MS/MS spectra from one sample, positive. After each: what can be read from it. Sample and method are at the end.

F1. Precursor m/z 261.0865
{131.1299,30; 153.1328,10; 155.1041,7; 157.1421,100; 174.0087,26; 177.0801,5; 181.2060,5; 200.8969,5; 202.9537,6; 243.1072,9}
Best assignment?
Ion formula C8H18N2NaO4S+; adduct and structure open. This scan alone may not settle the call. Some main peaks are unassigned, so the spectrum may be mixed. RT = 108 s

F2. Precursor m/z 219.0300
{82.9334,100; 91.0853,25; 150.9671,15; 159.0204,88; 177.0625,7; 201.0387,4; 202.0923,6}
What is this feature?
Likely inorganic or metal-containing ion. This scan alone may not settle the call. Estimated probability 0.78. RT = 109 s

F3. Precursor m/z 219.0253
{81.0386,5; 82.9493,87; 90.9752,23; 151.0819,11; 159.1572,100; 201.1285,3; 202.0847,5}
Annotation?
Likely inorganic or metal-containing ion. This scan alone may not settle the call. Estimated probability 0.75. RT = 110 s

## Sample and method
Acquired on: LTQ Orbitrap Velos (Thermo Scientific)
Preparation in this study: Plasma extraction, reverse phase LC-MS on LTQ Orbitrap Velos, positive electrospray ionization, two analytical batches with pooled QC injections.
Run type: pooled QC
Study: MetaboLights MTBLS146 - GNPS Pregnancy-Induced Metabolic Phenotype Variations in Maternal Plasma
